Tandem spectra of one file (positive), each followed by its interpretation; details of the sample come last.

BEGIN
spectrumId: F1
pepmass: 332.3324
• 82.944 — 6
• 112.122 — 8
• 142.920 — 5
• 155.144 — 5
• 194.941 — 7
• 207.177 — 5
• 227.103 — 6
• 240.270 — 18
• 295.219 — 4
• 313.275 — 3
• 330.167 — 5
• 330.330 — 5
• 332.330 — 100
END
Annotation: Likely Benzyl-dimethyl-tetradecylammonium, CCCCCCCCCCCCCC[N+](C)(C)Cc1ccccc1 or a close isomer (C23H42N, [M]+). RT = 4.8 min

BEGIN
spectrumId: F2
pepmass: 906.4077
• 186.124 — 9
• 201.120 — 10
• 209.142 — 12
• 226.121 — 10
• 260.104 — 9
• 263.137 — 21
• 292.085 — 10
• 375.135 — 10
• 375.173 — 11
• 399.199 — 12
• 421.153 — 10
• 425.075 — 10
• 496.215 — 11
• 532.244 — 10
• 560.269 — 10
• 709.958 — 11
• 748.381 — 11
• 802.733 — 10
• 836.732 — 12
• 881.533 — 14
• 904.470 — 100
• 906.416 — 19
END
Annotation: Ion formula probably C37H64N9O13S2+. The call may need more than this one scan. RT = 2.7 min

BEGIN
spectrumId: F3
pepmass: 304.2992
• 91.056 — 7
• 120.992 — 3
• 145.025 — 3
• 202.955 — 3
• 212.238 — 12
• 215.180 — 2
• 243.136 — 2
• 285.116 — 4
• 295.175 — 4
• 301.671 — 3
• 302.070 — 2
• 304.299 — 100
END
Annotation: Ion formula probably C21H38N+. RT = 4.4 min

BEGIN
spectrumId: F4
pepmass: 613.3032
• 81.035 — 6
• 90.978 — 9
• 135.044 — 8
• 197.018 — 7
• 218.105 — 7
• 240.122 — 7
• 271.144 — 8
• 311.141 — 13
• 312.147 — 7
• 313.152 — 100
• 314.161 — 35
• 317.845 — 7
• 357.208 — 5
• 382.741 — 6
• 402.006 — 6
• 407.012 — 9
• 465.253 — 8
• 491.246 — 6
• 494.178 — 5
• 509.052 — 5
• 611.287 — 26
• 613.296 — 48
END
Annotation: Ion formula probably C35H41N4O6+. Class: Tetrapyrroles and derivatives. RT = 4.5 min.
Assigned peaks: 613.296 = C35H41N4O6+ precursor; 314.161 = C15H24NO6+; 271.144 = C16H19N2O2+; 240.122 = C12H18NO4+; 197.018 = C7H5N2O5+; 135.044 = C8H7O2+; 81.035 = C5H5O+
Possible structures for C35H40N4O6 [M+H]+ (probability): C=CC1=C(C)C(=Cc2[nH]c(Cc3[nH]c(C=C4NC(=O)C(C)=C4C=C)c(C)c3CCC(=O)OC)c(CCC(=O)OC)c2C)NC1=O 0.30; something else 0.70

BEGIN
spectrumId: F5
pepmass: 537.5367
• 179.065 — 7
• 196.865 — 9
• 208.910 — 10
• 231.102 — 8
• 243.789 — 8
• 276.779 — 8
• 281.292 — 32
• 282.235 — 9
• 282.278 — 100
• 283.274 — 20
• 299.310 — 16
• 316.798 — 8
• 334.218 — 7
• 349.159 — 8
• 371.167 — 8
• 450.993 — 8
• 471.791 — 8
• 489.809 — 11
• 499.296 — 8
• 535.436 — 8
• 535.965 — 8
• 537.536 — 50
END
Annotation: Formula candidates: C34H69N2O2+ (37% of fragment height). RT = 6.8 min

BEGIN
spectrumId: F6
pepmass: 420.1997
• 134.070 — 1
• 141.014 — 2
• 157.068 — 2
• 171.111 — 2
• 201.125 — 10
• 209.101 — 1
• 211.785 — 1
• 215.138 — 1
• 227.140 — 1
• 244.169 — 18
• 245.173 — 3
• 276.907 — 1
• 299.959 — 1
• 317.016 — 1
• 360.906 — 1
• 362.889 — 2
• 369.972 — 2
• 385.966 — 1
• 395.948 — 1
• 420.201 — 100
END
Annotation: Ion formula probably C22H30NO7+. RT = 2.2 min.
Assigned peaks: 420.201 = C22H30NO7+ precursor; 244.169 = C16H22NO+; 209.101 = C8H17O6+; 201.125 = C14H17O+
Possible structures for C22H29NO7 [M+H]+ (probability): O=C(O)C1OC(Oc2ccc3c(c2)C24CCCCC2C(C3)NCC4)C(O)C(O)C1O 0.49; something else 0.51

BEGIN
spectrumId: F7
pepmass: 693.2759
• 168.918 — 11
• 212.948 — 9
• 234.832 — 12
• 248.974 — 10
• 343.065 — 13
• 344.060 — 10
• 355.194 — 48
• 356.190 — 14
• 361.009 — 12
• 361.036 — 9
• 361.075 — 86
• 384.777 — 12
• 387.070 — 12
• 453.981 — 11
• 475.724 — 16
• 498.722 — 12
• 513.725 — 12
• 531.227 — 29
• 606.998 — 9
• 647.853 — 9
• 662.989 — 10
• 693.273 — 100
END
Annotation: Ion formula probably C32H46NaO15+. RT = 3.8 min.
Assigned peaks: 693.273 = C32H46NaO15+ precursor; 248.974 = C3H5O13+; 212.948 = CH2NaO11+

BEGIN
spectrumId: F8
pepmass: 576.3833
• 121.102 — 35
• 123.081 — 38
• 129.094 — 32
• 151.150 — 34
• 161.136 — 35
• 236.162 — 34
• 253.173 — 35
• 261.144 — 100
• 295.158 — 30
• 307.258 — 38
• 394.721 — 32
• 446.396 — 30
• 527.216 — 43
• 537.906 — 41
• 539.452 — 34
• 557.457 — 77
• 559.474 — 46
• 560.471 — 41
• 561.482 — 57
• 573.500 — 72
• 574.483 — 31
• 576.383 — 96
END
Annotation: By mass alone: 151.150 C11H19+. RT = 5.8 min

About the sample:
Organism: Homo sapiens
MS platform: maXis
Preparation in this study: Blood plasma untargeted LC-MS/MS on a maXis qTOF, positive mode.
Run details: method: LC-MS/MS positive mode maXis; time: 120 min after dosing; treatment: probe drugs (omeprazole, dextromethorphan, caffeine, midazolam); material: blood plasma; clinical group: after antibiotics
Study: INN - Drug Metabolism Blood
MassIVE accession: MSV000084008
